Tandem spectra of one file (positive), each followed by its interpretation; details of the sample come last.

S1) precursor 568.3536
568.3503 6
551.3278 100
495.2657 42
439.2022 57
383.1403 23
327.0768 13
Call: Likely formula C34H47O4P ([M+NH4]+, ion C34H51NO4P+). Confidence 0.90. It comes off at 5.6 min.
Peaks: m/z 327.0768 C18H16O4P+; m/z 383.1403 C22H24O4P+; m/z 439.2022 C26H32O4P+; m/z 495.2657 C30H40O4P+ loss of C4H11N; m/z 551.3278 C34H48O4P+ loss of NH3; m/z 568.3503 C34H51NO4P+ precursor
Candidates for C34H47O4P [M+NH4]+, with the chance of each: 0.22 bis(2,4-ditert-butylphenyl) phenyl phosphate, CC(C)(C)c1ccc(OP(=O)(Oc2ccccc2)Oc2ccc(C(C)(C)C)cc2C(C)(C)C)c(C(C)(C)C)c1; 0.12 CC(C)(C)c1ccc(OP(=O)(Oc2ccc(C(C)(C)C)cc2)Oc2ccc(C(C)(C)C)cc2C(C)(C)C)cc1 (in silico); 0.66 not listed

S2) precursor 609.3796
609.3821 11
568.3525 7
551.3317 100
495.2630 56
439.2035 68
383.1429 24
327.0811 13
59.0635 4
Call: Tentative composition C36H54N2O4P+. Another ion of the same compound would help confirm this. Confidence 0.85. It comes off at 5.6 min.
Peaks: m/z 383.1429 C22H24O4P+; m/z 439.2035 C26H32O4P+; m/z 551.3317 C34H48O4P+ loss of C2H6N2; m/z 568.3525 C34H51NO4P+ loss of C2H3N; m/z 609.3821 C36H54N2O4P+ precursor

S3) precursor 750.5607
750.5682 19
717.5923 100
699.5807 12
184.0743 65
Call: Tentative composition C40H81NO9P+. Much of the strong signal is not assigned to this ion. It comes off at 5.6 min.

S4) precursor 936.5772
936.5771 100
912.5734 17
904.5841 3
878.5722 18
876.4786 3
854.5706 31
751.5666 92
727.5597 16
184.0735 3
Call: Tentative composition C54H83NO10P+. It comes off at 5.7 min.

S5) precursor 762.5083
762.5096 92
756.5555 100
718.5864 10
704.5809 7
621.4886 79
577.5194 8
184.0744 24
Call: Tentative composition C43H73NO8P+. It comes off at 5.7 min.

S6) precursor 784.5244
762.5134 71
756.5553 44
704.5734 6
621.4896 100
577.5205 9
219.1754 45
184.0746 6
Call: Tentative composition C48H70N3O6+. Another ion of the same compound would help confirm this. Confidence 0.83. It comes off at 5.7 min.
Peaks: m/z 219.1754 C15H23O+

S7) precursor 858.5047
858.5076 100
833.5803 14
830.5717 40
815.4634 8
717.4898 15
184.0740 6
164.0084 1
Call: Tentative composition C49H74NNaO8P+. It comes off at 5.7 min.

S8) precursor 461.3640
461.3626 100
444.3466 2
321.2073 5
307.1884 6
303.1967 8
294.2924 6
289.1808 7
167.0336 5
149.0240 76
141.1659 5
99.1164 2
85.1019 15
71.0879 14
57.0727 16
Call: Tentatively CC(C)CCCCCCCCOC(=O)c1ccccc1C(=O)OCCCCCCCC(C)C or a related isomer (C29H48O4, [M+H]+). Likely class: Benzene and substituted derivatives. Confidence 0.51. It comes off at 5.7 min.
Peaks: m/z 85.1019 C6H13+; m/z 149.0240 C8H5O3+; m/z 167.0336 C8H7O4+; m/z 289.1808 C18H25O3+; m/z 303.1967 C19H27O3+; m/z 321.2073 C19H29O4+; m/z 461.3626 C29H49O4+ precursor
Candidates for C29H48O4 [M+H]+, with the chance of each: 0.15 CC(C)CCCCCCCCOC(=O)c1ccccc1C(=O)OCCCCCCCC(C)C; 0.08 1-O-decyl 2-O-undecyl benzene-1,2-dicarboxylate, CCCCCCCCCCCOC(=O)c1ccccc1C(=O)OCCCCCCCCCC; 0.05 CC(C)CCCCCCCCCCOC(=O)c1ccccc1C(=O)OCCCCCC(C)C; 0.04 1-O-decyl 2-O-(9-methyldecyl) benzene-1,2-dicarboxylate, CCCCCCCCCCOC(=O)c1ccccc1C(=O)OCCCCCCCCC(C)C; 0.03 2-O-(8-methylnonyl) 1-O-undecyl benzene-1,2-dicarboxylate, CCCCCCCCCCCOC(=O)c1ccccc1C(=O)OCCCCCCCC(C)C; 0.65 not listed

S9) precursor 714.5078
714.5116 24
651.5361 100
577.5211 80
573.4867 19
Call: Tentative composition C39H73NO8P+. It comes off at 5.8 min.

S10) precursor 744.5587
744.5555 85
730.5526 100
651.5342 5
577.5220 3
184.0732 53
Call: Tentative composition C41H79NO8P+. A better scan would help confirm this. It comes off at 5.8 min.

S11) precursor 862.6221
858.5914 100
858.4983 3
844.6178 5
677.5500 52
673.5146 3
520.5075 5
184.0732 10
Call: Tentative composition C46H88NO13+. A better scan would help confirm this. It comes off at 5.9 min.

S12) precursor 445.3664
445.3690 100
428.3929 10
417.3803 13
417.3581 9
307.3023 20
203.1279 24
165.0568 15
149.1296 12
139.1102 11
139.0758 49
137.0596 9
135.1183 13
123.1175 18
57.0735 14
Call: Tentative composition C29H49O3+. A better scan would help confirm this. It comes off at 5.9 min.

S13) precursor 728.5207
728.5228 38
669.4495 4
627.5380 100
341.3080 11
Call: Likely formula C40H74NO8P ([M+H]+, ion C40H75NO8P+). A better scan would help confirm this. Confidence 0.73. It comes off at 5.9 min.
Peaks: m/z 669.4495 C37H66O8P+ loss of C3H9N; m/z 728.5228 C40H75NO8P+ precursor

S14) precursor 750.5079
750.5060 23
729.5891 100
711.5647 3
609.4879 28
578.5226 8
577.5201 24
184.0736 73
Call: Tentative composition C42H73NO8P+. It comes off at 5.9 min.

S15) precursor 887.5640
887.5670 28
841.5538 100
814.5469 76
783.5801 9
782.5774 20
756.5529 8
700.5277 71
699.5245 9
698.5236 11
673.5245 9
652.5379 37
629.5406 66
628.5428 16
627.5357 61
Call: Tentative composition C47H84O13P+. Likely class: Glycerophospholipids. Confidence 0.74. It comes off at 5.9 min.
Peaks: m/z 627.5357 C41H71O4+; m/z 628.5428 C41H72O4+•; m/z 887.5670 C47H84O13P+ precursor

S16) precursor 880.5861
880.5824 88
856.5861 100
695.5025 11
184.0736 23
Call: Tentative composition C52H83NO8P+. It comes off at 6.0 min.

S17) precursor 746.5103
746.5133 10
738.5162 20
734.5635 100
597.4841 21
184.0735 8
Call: Tentative composition C43H73NO7P+. A better scan would help confirm this. Much of the strong signal is not assigned to this ion. It comes off at 6.0 min.

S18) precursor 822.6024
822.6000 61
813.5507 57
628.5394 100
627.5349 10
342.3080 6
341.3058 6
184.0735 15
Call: Likely formula C47H84NO8P ([M+H]+, ion C47H85NO8P+). Likely class: Glycerophospholipids. Confidence 0.86. It comes off at 6.0 min.
Peaks: m/z 184.0735 C5H15NO4P+; m/z 341.3058 C21H41O3+; m/z 627.5349 C41H71O4+; m/z 822.6000 C47H85NO8P+ precursor

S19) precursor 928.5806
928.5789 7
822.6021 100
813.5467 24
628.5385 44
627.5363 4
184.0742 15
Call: Probably PC 46:12, C54H84NO8P, as [M+Na]+. Another ion of the same compound would help confirm this. Confidence 0.83. It comes off at 6.0 min.

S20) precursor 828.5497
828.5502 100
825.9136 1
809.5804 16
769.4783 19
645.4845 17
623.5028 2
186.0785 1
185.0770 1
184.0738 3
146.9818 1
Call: Likely formula C46H80NO8P ([M+Na]+, ion C46H80NNaO8P+). Likely class: Glycerophospholipids. Confidence 0.88. It comes off at 6.0 min.
Peaks: m/z 769.4783 C43H71NaO8P+ loss of C3H9N; m/z 828.5502 C46H80NNaO8P+ precursor

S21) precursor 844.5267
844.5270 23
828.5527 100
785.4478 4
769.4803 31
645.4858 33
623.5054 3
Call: Tentative composition C46H80KNO8P+. Another ion of the same compound would help confirm this. Much of the strong signal is not assigned to this ion. It comes off at 6.0 min.

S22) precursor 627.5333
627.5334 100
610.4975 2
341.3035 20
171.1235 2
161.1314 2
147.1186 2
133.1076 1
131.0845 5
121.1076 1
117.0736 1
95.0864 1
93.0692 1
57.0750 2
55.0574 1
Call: Tentative composition C41H71O4+. Likely class: Glycerolipids. Confidence 0.81. It comes off at 6.1 min.
Peaks: m/z 93.0692 C7H9+; m/z 95.0864 C7H11+; m/z 341.3035 C21H41O3+; m/z 627.5334 C41H71O4+ precursor

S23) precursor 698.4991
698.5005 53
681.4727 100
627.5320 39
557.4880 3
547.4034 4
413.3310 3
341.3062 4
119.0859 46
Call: Tentative composition C42H68NO7+. Confidence 0.58. It comes off at 6.1 min.
Peaks: m/z 119.0859 C9H11+; m/z 341.3062 C21H41O3+; m/z 681.4727 C42H65O7+ loss of NH3; m/z 698.5005 C42H68NO7+ precursor
Candidates for C42H64O7 [M+NH4]+, with the chance of each: 0.14 CCCCCCCCCCCCCCCCCC(=O)OCC(O)C1OC(c2ccc(C)c(C)c2)OC2COC(c3ccc(C)c(C)c3)OC21; 0.86 not listed

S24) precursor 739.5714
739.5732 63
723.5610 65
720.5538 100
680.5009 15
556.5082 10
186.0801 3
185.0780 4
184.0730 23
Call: Tentatively the lipid SM 35:1;O2 (C40H81N2O6P, [M+Na]+). Confidence 0.63. It comes off at 6.2 min.
Peaks: m/z 680.5009 C37H72NNaO6P+ loss of C3H9N; m/z 739.5732 C40H81N2NaO6P+ precursor

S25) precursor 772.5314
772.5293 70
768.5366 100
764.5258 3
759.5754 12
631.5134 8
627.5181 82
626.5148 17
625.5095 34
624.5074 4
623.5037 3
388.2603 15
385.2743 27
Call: Tentative composition C45H75NO7P+. A better scan would help confirm this. It comes off at 6.2 min.

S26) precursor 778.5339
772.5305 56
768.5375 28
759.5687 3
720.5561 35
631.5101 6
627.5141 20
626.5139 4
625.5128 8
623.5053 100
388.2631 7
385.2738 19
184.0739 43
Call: Likely formula C44H76NO8P ([M+H]+, ion C44H77NO8P+). A better scan would help confirm this. Confidence 0.72. It comes off at 6.2 min.
Peaks: m/z 184.0739 C5H15NO4P+; m/z 627.5141 C37H72O5P+
Candidates for C44H76NO8P [M+H]+, with the chance of each: 0.07 CCC=CCC=CCC=CCC=CCC=CCC=CCCC(=O)OCC(COP(=O)(O)OCCNC)OC(=O)CCCCCCCCCCCCCCC; 0.06 CCC=CCC=CCC=CCC=CCCCCC(=O)OC(COC(=O)CCCCCCCCCC=CCC=CCCCCC)COP(=O)(O)OCCNC; 0.04 CCC=CCC=CCC=CCC=CCCCCCCC(=O)OC(COC(=O)CCCCCCCC=CCC=CCCCCC)COP(=O)(O)OCCNC; 0.03 CCC=CCC=CCC=CCC=CCC=CCC=CCCC(=O)OC(COC(=O)CCCCCCCCCCCCCCC)COP(=O)(O)OCCNC; 0.80 not listed

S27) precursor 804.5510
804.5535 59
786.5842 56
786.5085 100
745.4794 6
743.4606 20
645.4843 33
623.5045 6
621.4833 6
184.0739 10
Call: Tentative composition C44H80NNaO8P+. A better scan would help confirm this. Much of the strong signal is not assigned to this ion. It comes off at 6.2 min.

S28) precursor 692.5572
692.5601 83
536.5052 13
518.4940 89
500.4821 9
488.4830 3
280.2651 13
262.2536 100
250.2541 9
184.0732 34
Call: Likely inorganic or metal-containing ion. A better scan would help confirm this. Confidence 0.75. It comes off at 6.3 min.

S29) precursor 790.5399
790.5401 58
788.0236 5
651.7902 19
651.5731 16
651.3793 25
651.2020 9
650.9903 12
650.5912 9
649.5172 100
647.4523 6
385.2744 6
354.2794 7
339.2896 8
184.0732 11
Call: Composition C45H77NO8P+; not identified further. It comes off at 6.3 min.

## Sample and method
Species: Mus musculus
Material: retinal tissue
Time: 1 year old
Sex: female
Method: QTOF positive mode
Title: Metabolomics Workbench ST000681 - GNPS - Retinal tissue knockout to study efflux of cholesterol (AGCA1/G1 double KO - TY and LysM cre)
